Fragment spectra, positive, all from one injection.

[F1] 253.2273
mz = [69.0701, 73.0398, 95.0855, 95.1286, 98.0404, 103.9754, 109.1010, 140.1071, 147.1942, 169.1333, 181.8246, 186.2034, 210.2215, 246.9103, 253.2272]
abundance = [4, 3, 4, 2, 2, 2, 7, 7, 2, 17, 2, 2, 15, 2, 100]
ann = ["C5H9+", "C2H5N2O+", "C7H11+", "", "", "", "C8H13+", "C8H14NO+", "", "C9H17N2O+ (loss of C6H12)", "", "", "C14H28N+ (loss of HNCO)", "", "C15H29N2O+ (precursor)"]
ID: Best ion formula, uncertain: C15H29N2O+. Confidence 0.81. It comes off at 5.2 min.

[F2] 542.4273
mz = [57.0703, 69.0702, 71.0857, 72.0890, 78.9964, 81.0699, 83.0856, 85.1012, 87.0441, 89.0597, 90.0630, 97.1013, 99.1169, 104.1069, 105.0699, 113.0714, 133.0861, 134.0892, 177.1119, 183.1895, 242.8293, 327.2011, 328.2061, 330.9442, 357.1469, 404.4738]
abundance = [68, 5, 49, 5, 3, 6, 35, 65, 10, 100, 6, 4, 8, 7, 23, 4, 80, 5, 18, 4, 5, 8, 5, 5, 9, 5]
ann = ["C4H9+", "C5H9+", "C5H11+", "", "", "C6H9+", "C6H11+", "C6H13+", "C4H7O2+", "C4H9O2+", "", "C7H13+", "C7H15+", "", "C8H9+", "", "C6H13O3+", "", "C8H17O4+", "", "", "C14H31O8+", "", "", "", ""]
ID: Tentatively CCCCCCCCCCCOCCOCCOCCOCCOCCOCCOCCOCCO or a related isomer (C27H56O9, [M+NH4]+). Class: Organooxygen compounds. Confidence 0.58. It comes off at 5.5 min.
Structure candidates for C27H56O9 [M+NH4]+, most likely first: CCCCCCCCCCCOCCOCCOCCOCCOCCOCCOCCOCCO 0.58; other 0.42

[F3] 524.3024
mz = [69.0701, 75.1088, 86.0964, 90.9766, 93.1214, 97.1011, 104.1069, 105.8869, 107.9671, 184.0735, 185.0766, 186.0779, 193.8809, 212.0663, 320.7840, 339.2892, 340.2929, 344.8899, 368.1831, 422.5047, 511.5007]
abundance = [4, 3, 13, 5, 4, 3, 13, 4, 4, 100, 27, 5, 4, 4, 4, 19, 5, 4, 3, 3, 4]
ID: Fragments with one fitting formula: 104.1069 C5H14NO+, 86.0964 C5H12N+. It comes off at 5.3 min.

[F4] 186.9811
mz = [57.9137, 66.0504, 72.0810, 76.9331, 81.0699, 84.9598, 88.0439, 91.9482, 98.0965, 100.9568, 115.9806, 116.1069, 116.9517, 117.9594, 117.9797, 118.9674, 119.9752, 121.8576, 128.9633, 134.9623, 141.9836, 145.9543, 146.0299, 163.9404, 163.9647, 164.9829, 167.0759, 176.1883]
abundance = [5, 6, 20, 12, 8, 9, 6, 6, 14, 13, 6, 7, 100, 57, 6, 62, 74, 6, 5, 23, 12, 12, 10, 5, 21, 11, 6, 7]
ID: Reads as inorganic or metal-containing ion. Confidence 0.80. It comes off at 5.4 min.

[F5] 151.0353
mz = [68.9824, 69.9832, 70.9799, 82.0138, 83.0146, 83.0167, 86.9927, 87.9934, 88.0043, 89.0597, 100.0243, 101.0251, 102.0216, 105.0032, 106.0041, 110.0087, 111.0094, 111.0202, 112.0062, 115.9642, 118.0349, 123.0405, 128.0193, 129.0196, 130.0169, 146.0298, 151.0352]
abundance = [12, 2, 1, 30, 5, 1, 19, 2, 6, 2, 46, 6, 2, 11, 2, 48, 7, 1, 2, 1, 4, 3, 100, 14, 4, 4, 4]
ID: Probably not a sample metabolite as such: magnesium adduct ion, MgC5H7N2O2+. Confidence 0.79. It comes off at 5.3 min.

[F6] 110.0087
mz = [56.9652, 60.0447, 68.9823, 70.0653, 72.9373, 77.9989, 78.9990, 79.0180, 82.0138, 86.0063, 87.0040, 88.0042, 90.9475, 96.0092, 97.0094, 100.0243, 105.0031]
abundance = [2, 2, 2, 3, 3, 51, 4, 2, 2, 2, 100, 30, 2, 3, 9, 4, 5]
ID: Probably not a sample metabolite as such: magnesium adduct ion, MgC3H4NO2+. Confidence 0.94. It comes off at 5.2 min.

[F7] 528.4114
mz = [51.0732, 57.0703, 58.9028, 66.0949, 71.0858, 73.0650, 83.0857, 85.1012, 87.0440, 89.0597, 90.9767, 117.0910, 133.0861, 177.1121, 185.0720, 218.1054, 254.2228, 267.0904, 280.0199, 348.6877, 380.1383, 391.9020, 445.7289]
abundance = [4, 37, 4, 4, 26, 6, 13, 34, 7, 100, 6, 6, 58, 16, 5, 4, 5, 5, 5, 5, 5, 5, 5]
ann = ["", "C4H9+", "", "", "C5H11+", "C4H9O+", "C6H11+", "C6H13+", "C4H7O2+", "C4H9O2+", "", "C6H13O2+", "C6H13O3+", "C8H17O4+", "", "", "", "", "", "", "", "", ""]
ID: Tentatively CCCCCCCCCCOCCOCCOCCOCCOCCOCCOCCOCCO or a related isomer (C26H54O9, [M+NH4]+). Class: Organooxygen compounds. Confidence 0.69. It comes off at 5.2 min.
Structure candidates for C26H54O9 [M+NH4]+, most likely first: CCCCCCCCCCOCCOCCOCCOCCOCCOCCOCCOCCO 0.69; other 0.31

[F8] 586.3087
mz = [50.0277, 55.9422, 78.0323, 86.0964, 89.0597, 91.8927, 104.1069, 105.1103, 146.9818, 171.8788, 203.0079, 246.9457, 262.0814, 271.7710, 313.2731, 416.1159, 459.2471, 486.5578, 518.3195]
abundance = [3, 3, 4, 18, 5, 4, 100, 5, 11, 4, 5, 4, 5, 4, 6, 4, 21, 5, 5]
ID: Fragments with one fitting formula: 104.1069 C5H14NO+, 86.0964 C5H12N+. Often a marker: 104.1069 (choline), 86.0964 (leucine or isoleucine immonium); isomers are possible. It comes off at 5.3 min.

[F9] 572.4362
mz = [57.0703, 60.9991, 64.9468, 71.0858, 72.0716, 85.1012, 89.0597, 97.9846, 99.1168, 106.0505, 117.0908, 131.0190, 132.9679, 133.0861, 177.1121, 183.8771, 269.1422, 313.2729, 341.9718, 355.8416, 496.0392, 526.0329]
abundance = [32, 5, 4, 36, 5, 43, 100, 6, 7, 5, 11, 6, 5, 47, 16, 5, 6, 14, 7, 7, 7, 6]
ann = ["C4H9+", "", "", "C5H11+", "", "C6H13+", "C4H9O2+", "", "C7H15+", "", "C6H13O2+", "", "", "C6H13O3+", "C8H17O4+", "", "", "C19H37O3+", "", "", "", ""]
ID: Tentatively CCCCCCCCCCOCCOCCOCCOCCOCCOCCOCCOCCOCCO or a related isomer (C28H58O10, [M+NH4]+). Class: Organooxygen compounds. Confidence 0.50. It comes off at 5.2 min.
Structure candidates for C28H58O10 [M+NH4]+, most likely first: CCCCCCCCCCOCCOCCOCCOCCOCCOCCOCCOCCOCCO 0.50; CC(C)CCCCCCCOCCOCCOCCOCCOCCOCCOCCOCCOCCO 0.04; other 0.46

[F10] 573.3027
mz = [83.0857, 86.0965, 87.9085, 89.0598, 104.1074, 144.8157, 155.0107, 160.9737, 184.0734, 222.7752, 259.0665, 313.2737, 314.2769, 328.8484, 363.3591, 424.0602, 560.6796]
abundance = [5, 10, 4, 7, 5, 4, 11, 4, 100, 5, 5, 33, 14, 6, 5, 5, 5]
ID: Fragments with one fitting formula: 89.0598 C4H9O2+, 86.0965 C5H12N+. It comes off at 5.3 min.

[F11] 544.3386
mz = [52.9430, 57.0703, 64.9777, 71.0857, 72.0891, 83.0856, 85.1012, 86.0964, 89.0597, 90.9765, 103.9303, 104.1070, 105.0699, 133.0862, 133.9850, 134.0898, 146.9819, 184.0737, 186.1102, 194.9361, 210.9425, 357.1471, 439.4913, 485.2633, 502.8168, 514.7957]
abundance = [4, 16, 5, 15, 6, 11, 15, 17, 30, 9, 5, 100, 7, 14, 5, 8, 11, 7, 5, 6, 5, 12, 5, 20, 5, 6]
ann = ["", "C4H9+", "", "C5H11+", "", "C6H11+", "C6H13+", "C5H12N+", "", "", "", "C5H14NO+", "C8H9+", "", "", "", "C2H5NaO4P+", "", "C7H17NNaO3+", "", "", "", "", "C23H43NaO7P+ (loss of C3H9N)", "", ""]
ID: Tentatively the lipid LPC 18:1 (C26H52NO7P, [M+Na]+). Confidence 0.58. It comes off at 5.4 min.

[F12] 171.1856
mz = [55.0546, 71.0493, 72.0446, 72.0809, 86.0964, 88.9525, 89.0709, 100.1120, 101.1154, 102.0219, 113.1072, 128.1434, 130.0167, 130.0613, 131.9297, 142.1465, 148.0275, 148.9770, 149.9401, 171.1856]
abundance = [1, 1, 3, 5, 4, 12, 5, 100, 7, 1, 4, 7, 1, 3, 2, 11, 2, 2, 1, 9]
ann = ["", "", "", "C4H10N+ (loss of C6H13N)", "", "", "", "C6H14N+ (loss of C4H9N)", "", "", "C6H13N2+ (loss of C4H10)", "C8H18N+ (loss of C2H5N)", "", "", "", "", "", "", "", "C10H23N2+ (precursor)"]
ID: Likely formula C10H22N2 ([M+H]+, ion C10H23N2+). Confidence 0.88. It comes off at 5.3 min.
Structure candidates for C10H22N2 [M+H]+, most likely first: N,N,N',N'-tetraethylethene-1,2-diamine, CCN(C=CN(CC)CC)CC 0.17; other 0.83

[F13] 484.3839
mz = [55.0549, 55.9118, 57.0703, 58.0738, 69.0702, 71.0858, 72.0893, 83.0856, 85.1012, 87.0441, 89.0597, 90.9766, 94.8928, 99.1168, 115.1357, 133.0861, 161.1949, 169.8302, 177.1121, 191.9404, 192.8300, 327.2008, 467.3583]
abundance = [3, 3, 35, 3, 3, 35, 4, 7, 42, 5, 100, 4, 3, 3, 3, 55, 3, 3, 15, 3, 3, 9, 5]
ann = ["", "", "C4H9+", "", "", "C5H11+", "", "C6H11+", "C6H13+", "C4H7O2+", "C4H9O2+", "", "", "", "", "C6H13O3+", "", "", "C8H17O4+", "", "", "C14H31O8+", "C24H51O8+ (loss of NH3)"]
ID: Tentatively CCCCCCCCCCOCCOCCOCCOCCOCCOCCOCCO or a related isomer (C24H50O8, [M+NH4]+). Class: Organooxygen compounds. Confidence 0.66. It comes off at 5.1 min.
Structure candidates for C24H50O8 [M+NH4]+, most likely first: CCCCCCCCCCOCCOCCOCCOCCOCCOCCOCCO 0.66; other 0.34

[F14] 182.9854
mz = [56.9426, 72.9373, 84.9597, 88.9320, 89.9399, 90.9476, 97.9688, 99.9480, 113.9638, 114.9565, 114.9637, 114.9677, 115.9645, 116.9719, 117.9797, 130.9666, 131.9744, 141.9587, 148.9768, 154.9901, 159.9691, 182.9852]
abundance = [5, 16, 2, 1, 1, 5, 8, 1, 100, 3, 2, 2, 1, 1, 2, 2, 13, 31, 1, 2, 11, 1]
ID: Reads as inorganic or metal-containing ion. Confidence 0.80. It comes off at 5.2 min.

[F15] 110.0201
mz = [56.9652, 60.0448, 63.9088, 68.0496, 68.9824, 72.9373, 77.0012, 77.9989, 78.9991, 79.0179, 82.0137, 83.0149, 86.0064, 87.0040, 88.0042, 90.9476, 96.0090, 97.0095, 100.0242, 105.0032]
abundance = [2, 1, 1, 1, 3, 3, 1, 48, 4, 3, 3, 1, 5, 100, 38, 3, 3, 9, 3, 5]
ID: Probably not a sample metabolite as such: magnesium adduct ion, MgC2H4N3O+. Confidence 0.91. It comes off at 5.4 min.

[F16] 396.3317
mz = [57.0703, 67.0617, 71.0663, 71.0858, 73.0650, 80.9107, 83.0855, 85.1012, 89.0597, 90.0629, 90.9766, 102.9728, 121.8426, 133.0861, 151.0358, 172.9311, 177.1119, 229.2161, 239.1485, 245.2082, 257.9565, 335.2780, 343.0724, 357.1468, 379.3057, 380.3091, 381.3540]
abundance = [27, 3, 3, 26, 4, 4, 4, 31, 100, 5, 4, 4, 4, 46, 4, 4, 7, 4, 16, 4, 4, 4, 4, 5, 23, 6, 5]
ann = ["C4H9+", "", "", "C5H11+", "C4H9O+", "", "C6H11+", "C6H13+", "C4H9O2+", "", "", "", "", "C6H13O3+", "", "", "C8H17O4+", "", "C10H23O6+", "", "", "C18H39O5+ (loss of C2H7NO)", "", "", "C20H43O6+ (loss of NH3)", "", ""]
ID: Tentatively 2-[2-[2-[2-(2-decoxyethoxy)ethoxy]ethoxy]ethoxy]ethanol, CCCCCCCCCCOCCOCCOCCOCCOCCO or a related isomer (C20H42O6, [M+NH4]+). Class: Organooxygen compounds. Confidence 0.51. It comes off at 5.4 min.
Structure candidates for C20H42O6 [M+NH4]+, most likely first: 2-[2-[2-[2-(2-decoxyethoxy)ethoxy]ethoxy]ethoxy]ethanol, CCCCCCCCCCOCCOCCOCCOCCOCCO 0.51; CCCCC(C)CCCCOCCOCCOCCOCCOCCO 0.06; CCCCCCC(C)CCOCCOCCOCCOCCOCCO 0.05; CC(C)CCCCCCCOCCOCCOCCOCCOCCO 0.04; CCCCCC(C)CCCOCCOCCOCCOCCOCCO 0.04; other 0.30

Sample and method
Organism or sample type: Mus sp.
MS platform: Q Exactive
Preparation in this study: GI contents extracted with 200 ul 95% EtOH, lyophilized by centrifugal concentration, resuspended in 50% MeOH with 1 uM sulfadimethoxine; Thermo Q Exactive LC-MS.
Material: large intestine lumen contents
Data set: Mice GI lumen contents
